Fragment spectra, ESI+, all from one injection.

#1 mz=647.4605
(57.071 | 14) (C4H9+) | (71.086 | 2) (C5H11+) | (71.941 | 6) | (72.052 | 2) | (85.102 | 2) (C6H13+) | (98.985 | 11) | (133.102 | 3) (C10H13+) | (137.069 | 5) | (147.117 | 16) (C11H15+) | (161.133 | 2) (C12H17+) | (189.164 | 8) (C14H21+) | (235.052 | 2) | (250.254 | 2) | (264.269 | 3) | (278.284 | 3) | (291.115 | 12) (C16H20O3P+) | (329.168 | 2) | (347.177 | 34) (C20H28O3P+) | (348.181 | 5) | (385.230 | 9) | (386.234 | 2) | (403.240 | 5) (C24H36O3P+) | (423.212 | 2) | (441.293 | 42) | (442.296 | 8) | (591.398 | 10) (C38H56O3P+ (loss of C4H8)) | (592.399 | 3) | (647.460 | 100) (C42H64O3P+ (precursor))
ID: [M+H]+ of C42H63O3P; best candidate, uncertain: Irgafos 168, CC(C)(C)c1ccc(OP(Oc2ccc(C(C)(C)C)cc2C(C)(C)C)Oc2ccc(C(C)(C)C)cc2C(C)(C)C)c(C(C)(C)C)c1. Estimated probability 0.58. Elutes at 10.1 min.
Candidates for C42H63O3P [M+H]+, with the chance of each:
  Irgafos 168, CC(C)(C)c1ccc(OP(Oc2ccc(C(C)(C)C)cc2C(C)(C)C)Oc2ccc(C(C)(C)C)cc2C(C)(C)C)c(C(C)(C)C)c1 0.58
  tris(3,5-ditert-butylphenyl) phosphite, CC(C)(C)c1cc(OP(Oc2cc(C(C)(C)C)cc(C(C)(C)C)c2)Oc2cc(C(C)(C)C)cc(C(C)(C)C)c2)cc(C(C)(C)C)c1 0.07
  other 0.35

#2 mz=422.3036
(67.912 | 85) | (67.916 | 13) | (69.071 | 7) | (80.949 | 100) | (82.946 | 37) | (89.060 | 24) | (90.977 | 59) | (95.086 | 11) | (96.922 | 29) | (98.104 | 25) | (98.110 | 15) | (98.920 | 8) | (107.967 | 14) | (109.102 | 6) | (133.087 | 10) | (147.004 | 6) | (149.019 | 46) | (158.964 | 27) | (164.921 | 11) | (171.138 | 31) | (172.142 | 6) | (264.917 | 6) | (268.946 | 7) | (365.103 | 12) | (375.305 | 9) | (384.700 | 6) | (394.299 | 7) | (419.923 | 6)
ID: Low-mass fragments fit 133.087 C6H13O3+, 109.102 C8H13+, 95.086 C7H11+, 89.060 C4H9O2+. Possible markers: 89.060 (polyethylene glycol unit). Elutes at 10.1 min.

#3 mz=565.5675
(80.949 | 3) | (89.060 | 8) | (95.086 | 3) | (133.086 | 4) | (153.092 | 2) | (281.296 | 23) (C18H37N2+) | (282.279 | 100) (C18H36NO+) | (283.283 | 12) | (299.306 | 13) (C18H39N2O+) | (309.327 | 22) (C20H41N2+) | (310.311 | 98) (C20H40NO+) | (311.314 | 13) | (327.338 | 10) (C20H43N2O+)
ID: Likely N-[2-(hexadecanoylamino)ethyl]octadecanamide, CCCCCCCCCCCCCCCCCC(=O)NCCNC(=O)CCCCCCCCCCCCCCC or a close isomer (C36H72N2O2, [M+H]+). Estimated probability 0.73. Elutes at 10.1 min.
Candidates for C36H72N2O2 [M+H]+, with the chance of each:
  N-[2-(hexadecanoylamino)ethyl]octadecanamide, CCCCCCCCCCCCCCCCCC(=O)NCCNC(=O)CCCCCCCCCCCCCCC 0.73
  other 0.27

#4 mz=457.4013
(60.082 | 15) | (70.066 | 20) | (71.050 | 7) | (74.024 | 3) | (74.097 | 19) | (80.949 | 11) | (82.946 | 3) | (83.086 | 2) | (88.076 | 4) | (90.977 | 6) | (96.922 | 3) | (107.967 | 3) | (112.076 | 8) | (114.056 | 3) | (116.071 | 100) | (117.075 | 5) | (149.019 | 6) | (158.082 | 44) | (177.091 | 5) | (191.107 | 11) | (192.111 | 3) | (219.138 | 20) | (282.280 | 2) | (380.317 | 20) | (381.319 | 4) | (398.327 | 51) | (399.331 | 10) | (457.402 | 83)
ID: Low-mass fragments fit 158.082 C7H12NO3+, 116.071 C5H10NO2+, 112.076 C6H10NO+, 74.097 C4H12N+, 71.050 C4H7O+, 70.066 C4H8N+, 60.082 C3H10N+. Possible markers: 70.066 (proline immonium). Ranked ion formulas (unconfirmed): C26H53N2O4+ (score 0.36, explains 77%). Elutes at 10.2 min.

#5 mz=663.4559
(55.027 | 2) | (55.030 | 5) | (57.071 | 3) | (60.045 | 2) | (136.062 | 14) | (383.141 | 7) (C22H24O4P+) | (439.204 | 41) (C26H32O4P+) | (440.208 | 7) | (495.267 | 100) (C30H40O4P+ (loss of C12H24)) | (496.270 | 21) | (551.329 | 14) (C34H48O4P+ (loss of C8H16)) | (552.334 | 4)
ID: Likely Tris(2,4-di-tert-butylphenyl)phosphate, CC(C)(C)c1ccc(OP(=O)(Oc2ccc(C(C)(C)C)cc2C(C)(C)C)Oc2ccc(C(C)(C)C)cc2C(C)(C)C)c(C(C)(C)C)c1 (C42H63O4P, [M+H]+). Estimated probability 0.80. Elutes at 10.1 min.
Candidates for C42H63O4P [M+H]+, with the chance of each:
  Tris(2,4-di-tert-butylphenyl)phosphate, CC(C)(C)c1ccc(OP(=O)(Oc2ccc(C(C)(C)C)cc2C(C)(C)C)Oc2ccc(C(C)(C)C)cc2C(C)(C)C)c(C(C)(C)C)c1 0.80
  other 0.20

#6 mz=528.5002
(57.071 | 63) (C4H9+) | (67.918 | 71) | (71.086 | 100) (C5H11+) | (80.949 | 87) | (81.071 | 19) (C6H9+) | (82.946 | 31) | (85.102 | 73) (C6H13+) | (89.060 | 52) | (90.977 | 42) | (95.086 | 28) (C7H11+) | (96.922 | 30) | (98.104 | 14) | (99.117 | 19) (C7H15+) | (101.060 | 34) (C5H9O2+) | (105.070 | 22) (C8H9+) | (107.967 | 21) | (109.102 | 23) (C8H13+) | (111.045 | 27) (C6H7O2+) | (113.133 | 11) (C8H17+) | (116.071 | 17) | (129.055 | 61) (C6H9O3+) | (133.086 | 29) | (147.066 | 67) (C6H11O4+) | (149.019 | 61) | (164.921 | 23) | (283.264 | 26) (C18H35O2+) | (366.301 | 37) | (367.303 | 17)
ID: Ion formula probably C32H66NO4+. This spectrum alone may not be enough to confirm it. Estimated probability 0.61. Elutes at 10.2 min.

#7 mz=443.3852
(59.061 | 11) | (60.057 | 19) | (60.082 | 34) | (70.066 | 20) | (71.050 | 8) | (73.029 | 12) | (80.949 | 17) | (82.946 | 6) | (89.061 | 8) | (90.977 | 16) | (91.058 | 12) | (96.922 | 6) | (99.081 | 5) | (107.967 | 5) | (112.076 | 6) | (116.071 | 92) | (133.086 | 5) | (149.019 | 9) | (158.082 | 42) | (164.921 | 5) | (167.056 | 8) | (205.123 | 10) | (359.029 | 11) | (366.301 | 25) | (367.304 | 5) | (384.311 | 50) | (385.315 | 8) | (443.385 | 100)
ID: Ranked ion formulas (unconfirmed): C25H51N2O4+ (score 0.50, explains 67%). Top candidate: [M+H]+ of C25H50N2O4. Assuming C25H51N2O4+: assigned ions: 384.311 C22H42NO4+, 366.301 C22H40NO3+, 205.123 C13H17O2+, 158.082 C7H12NO3+, 116.071 C5H10NO2+, 112.076 C6H10NO+, 99.081 C6H11O+, 73.029 C3H5O2+, 71.050 C4H7O+, 70.066 C4H8N+, 60.082 C3H10N+, 59.061 C2H7N2+. Elutes at 10.2 min.

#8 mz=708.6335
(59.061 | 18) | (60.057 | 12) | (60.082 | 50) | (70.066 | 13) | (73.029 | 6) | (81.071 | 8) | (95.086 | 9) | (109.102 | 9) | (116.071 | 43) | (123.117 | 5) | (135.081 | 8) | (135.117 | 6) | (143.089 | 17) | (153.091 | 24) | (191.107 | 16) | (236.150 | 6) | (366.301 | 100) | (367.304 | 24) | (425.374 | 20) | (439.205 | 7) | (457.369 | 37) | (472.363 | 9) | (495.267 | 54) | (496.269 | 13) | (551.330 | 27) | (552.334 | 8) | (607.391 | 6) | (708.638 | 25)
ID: Low-mass fragments fit 135.117 C10H15+, 135.081 C9H11O+, 116.071 C5H10NO2+, 109.102 C8H13+, 95.086 C7H11+, 81.071 C6H9+, 73.029 C3H5O2+, 70.066 C4H8N+, 60.082 C3H10N+, 59.061 C2H7N2+. Elutes at 10.2 min.

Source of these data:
Source: Mus musculus
Instrument: Q Exactive Plus
Treatment: imidacloprid
Material: cells
Strain: Neuro-2a
Title: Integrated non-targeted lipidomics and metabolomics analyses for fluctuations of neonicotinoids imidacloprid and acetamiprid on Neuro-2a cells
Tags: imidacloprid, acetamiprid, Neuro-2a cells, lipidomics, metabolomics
